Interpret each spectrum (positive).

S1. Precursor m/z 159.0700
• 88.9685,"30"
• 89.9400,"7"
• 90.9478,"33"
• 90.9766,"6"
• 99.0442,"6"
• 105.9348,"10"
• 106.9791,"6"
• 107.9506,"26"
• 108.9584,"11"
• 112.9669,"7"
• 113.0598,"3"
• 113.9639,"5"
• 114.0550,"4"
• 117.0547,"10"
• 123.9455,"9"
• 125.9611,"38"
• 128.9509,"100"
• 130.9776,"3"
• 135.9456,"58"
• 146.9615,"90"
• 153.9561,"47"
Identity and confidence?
Reads as inorganic or metal-containing ion. Retention time: 29 s.

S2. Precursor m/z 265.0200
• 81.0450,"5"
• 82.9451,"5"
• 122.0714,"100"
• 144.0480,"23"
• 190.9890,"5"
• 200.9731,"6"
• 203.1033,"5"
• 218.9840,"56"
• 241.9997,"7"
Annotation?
Reads as inorganic or metal-containing ion. This scan alone may not settle the call. Retention time: 34 s.

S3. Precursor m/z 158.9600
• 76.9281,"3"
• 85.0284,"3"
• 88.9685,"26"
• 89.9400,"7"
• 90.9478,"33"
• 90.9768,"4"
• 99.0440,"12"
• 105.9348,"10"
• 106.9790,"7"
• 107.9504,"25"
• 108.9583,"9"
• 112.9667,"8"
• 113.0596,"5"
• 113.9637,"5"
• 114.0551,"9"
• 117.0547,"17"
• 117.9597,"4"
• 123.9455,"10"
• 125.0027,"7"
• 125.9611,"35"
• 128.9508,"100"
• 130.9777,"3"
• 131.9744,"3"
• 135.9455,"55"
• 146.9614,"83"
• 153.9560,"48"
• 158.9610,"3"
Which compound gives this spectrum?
Reads as inorganic or metal-containing ion. Retention time: 31 s.

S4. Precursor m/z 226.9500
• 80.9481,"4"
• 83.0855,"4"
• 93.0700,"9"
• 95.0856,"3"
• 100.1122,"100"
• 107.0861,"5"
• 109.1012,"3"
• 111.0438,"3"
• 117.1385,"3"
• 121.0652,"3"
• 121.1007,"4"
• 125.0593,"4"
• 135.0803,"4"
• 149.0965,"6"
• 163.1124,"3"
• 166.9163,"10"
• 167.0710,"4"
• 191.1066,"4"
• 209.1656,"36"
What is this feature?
Reads as inorganic or metal-containing ion. This scan alone may not settle the call. Retention time: 36 s.

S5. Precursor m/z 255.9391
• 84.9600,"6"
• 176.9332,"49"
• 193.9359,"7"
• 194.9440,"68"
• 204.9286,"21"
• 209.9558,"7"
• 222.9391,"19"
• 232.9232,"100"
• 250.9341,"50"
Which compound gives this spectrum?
Reads as inorganic or metal-containing ion. Retention time: 33 s.

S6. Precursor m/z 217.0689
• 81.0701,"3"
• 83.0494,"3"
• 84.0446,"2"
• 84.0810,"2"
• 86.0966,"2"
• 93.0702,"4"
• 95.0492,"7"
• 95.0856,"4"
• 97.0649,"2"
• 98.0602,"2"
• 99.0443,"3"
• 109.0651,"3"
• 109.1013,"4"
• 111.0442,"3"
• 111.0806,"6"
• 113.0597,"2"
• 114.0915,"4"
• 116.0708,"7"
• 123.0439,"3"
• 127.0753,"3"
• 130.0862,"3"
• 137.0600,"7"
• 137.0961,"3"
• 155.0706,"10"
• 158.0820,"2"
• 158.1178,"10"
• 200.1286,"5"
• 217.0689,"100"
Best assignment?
Small ions: 127.0753 C7H11O2+, 123.0439 C7H7O2+, 113.0597 C6H9O2+, 111.0806 C7H11O+, 111.0442 C6H7O2+, 99.0443 C5H7O2+, 98.0602 C5H8NO+, 97.0649 C6H9O+, 95.0492 C6H7O+, 93.0702 C7H9+, 84.0446 C4H6NO+, 83.0494 C5H7O+. Possible markers: 84.0446 (glutamate or glutamine fragment). Retention time: 38 s.

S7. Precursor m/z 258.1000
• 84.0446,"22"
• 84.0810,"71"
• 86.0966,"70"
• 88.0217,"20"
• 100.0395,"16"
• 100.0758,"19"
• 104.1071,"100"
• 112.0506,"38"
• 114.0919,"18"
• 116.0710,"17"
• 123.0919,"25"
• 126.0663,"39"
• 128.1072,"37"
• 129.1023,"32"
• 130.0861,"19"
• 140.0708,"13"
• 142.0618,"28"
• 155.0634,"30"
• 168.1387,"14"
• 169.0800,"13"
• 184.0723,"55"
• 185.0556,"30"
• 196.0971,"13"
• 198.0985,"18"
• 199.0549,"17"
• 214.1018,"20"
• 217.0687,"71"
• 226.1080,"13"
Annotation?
Small ions: 140.0708 C7H10NO2+, 130.0861 C6H12NO2+, 129.1023 C6H13N2O+, 128.1072 C7H14NO+, 126.0663 C5H8N3O+, 123.0919 C7H11N2+, 116.0710 C5H10NO2+, 114.0919 C6H12NO+, 112.0506 C4H6N3O+, 104.1071 C5H14NO+, 100.0758 C5H10NO+, 100.0395 C4H6NO2+, 86.0966 C5H12N+, 84.0810 C5H10N+, 84.0446 C4H6NO+. Possible markers: 104.1071 (choline), 84.0810 (lysine or pipecolate immonium), 84.0446 (glutamate or glutamine fragment). Retention time: 39 s.

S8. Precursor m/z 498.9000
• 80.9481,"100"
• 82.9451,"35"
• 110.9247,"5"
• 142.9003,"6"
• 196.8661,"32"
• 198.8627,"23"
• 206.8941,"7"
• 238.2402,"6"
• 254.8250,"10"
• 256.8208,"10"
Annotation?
Reads as inorganic or metal-containing ion. Retention time: 36 s.

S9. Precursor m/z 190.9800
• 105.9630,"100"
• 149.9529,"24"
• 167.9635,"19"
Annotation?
Reads as inorganic or metal-containing ion. Retention time: 33 s.

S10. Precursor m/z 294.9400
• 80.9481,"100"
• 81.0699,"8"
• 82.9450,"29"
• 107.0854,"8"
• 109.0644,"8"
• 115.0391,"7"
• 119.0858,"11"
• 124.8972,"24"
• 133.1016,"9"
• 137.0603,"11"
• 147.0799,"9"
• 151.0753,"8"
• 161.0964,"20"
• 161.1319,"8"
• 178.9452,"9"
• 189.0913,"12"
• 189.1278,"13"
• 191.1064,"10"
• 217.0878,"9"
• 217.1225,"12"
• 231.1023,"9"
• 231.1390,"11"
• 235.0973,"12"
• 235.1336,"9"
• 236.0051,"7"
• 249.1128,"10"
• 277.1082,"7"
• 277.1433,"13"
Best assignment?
Reads as inorganic or metal-containing ion. This scan alone may not settle the call. Retention time: 37 s.

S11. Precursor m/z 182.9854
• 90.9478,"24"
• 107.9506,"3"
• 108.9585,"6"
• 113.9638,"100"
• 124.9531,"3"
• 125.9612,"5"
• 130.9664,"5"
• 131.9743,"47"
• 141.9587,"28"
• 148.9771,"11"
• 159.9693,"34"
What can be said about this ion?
Reads as inorganic or metal-containing ion. Retention time: 31 s.

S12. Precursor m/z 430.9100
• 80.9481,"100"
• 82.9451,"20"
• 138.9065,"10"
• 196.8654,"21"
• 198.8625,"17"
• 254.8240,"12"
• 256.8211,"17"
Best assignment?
Reads as inorganic or metal-containing ion. Retention time: 36 s.

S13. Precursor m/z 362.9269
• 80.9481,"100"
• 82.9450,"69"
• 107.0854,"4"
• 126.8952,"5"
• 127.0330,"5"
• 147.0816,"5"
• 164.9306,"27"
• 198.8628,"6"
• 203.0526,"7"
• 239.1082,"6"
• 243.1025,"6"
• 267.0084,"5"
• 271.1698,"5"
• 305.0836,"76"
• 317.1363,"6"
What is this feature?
Reads as inorganic or metal-containing ion. This scan alone may not settle the call. Retention time: 37 s.

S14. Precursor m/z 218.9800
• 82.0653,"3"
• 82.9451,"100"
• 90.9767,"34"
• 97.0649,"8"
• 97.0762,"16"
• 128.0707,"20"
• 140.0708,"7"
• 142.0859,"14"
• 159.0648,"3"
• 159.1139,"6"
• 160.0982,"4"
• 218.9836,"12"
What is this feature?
Reads as inorganic or metal-containing ion. This scan alone may not settle the call. Retention time: 34 s.

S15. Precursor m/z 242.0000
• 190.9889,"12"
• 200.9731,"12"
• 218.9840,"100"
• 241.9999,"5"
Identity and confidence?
Reads as inorganic or metal-containing ion. Retention time: 34 s.

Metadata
Source given for the study: environmental samples
MS platform: Q Exactive
Preparation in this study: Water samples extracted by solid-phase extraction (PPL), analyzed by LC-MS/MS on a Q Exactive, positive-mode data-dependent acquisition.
Extract: solid-phase extraction (PPL)
Setting: coral reef, Moorea
Material: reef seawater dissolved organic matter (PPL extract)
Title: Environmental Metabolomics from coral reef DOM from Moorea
